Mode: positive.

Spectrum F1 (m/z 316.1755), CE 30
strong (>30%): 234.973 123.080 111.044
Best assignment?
Tentative composition C15H26NO6+. The spectrum may be mixed. Eluted at 0.1 min.
Peak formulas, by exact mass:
123.080 C8H11O+ (loss of C7H15NO5)
111.044 C6H7O2+

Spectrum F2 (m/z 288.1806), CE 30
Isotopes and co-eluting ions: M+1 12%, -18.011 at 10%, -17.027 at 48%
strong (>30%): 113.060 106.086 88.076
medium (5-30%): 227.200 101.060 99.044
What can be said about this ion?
The ion is C14H26NO5+. A better scan would help confirm this. Eluted at 0.0 min.
Peak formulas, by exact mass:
113.060 C6H9O2+ (loss of C8H17NO3)
106.086 C4H12NO2+ (loss of C10H14O3)
101.060 C5H9O2+ (loss of C9H17NO3)
99.044 C5H7O2+ (loss of C9H19NO3)
88.076 C4H10NO+

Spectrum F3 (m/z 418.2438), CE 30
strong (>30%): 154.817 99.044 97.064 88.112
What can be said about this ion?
Tentative composition C20H36NO8+. Another ion of the same compound would help confirm this. The spectrum may be mixed. Eluted at 0.0 min.
Peak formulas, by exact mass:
99.044 C5H7O2+
97.064 C6H9O+
88.112 C5H14N+

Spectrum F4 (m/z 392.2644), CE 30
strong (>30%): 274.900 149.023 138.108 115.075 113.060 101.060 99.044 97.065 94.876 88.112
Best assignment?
Tentative composition C19H38NO7+. The spectrum may be mixed. Eluted at 0.0 min.
Peak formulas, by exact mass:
149.023 C8H5O3+
115.075 C6H11O2+
113.060 C6H9O2+
101.060 C5H9O2+
99.044 C5H7O2+
97.065 C6H9O+
88.112 C5H14N+

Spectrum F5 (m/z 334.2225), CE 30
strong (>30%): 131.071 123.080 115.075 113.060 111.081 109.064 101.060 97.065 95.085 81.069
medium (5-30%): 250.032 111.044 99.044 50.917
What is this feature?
C16H32NO6+; most likely C16H28O6 as [M+NH4]+. No structure assigned. The spectrum may be mixed. Eluted at 0.0 min.
Peak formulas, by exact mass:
131.071 C6H11O3+
123.080 C8H11O+
115.075 C6H11O2+
113.060 C6H9O2+
111.081 C7H11O+
111.044 C6H7O2+
109.064 C7H9O+
101.060 C5H9O2+
99.044 C5H7O2+
97.065 C6H9O+
95.085 C7H11+
81.069 C6H9+

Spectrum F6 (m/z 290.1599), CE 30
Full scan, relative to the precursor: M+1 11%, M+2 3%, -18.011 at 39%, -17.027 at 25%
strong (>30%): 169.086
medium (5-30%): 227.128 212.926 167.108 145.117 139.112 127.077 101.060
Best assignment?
C13H24NO6+; most likely C13H20O6 as [M+NH4]+. No structure assigned. Eluted at 0.0 min.
Peak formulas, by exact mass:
169.086 C9H13O3+ (loss of C4H11NO3)
139.112 C9H15O+ (loss of C4H9NO5)
101.060 C5H9O2+ (loss of C8H15NO4)

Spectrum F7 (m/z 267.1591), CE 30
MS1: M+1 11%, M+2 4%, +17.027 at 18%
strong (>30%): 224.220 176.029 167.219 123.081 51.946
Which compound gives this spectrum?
Tentative composition C15H23O4+. Eluted at 0.0 min.

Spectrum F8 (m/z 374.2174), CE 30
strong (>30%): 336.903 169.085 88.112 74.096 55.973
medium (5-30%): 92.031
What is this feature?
Tentative composition C18H32NO7+. A better scan would help confirm this. The spectrum may be mixed. Eluted at 0.1 min.
Peak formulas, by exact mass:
169.085 C9H13O3+

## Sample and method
Species: Caenorhabditis elegans
Acquired on: Thermo Orbitrap ID-X Tribrid
Medium: NGM plates with OP50, 51 mM NaCl
Genotype: osm-8(dr170) mutant
Method: positive mode lipidomics, C18
Material: whole worms (day 1 adults)
Time: day 1 adult
Sample: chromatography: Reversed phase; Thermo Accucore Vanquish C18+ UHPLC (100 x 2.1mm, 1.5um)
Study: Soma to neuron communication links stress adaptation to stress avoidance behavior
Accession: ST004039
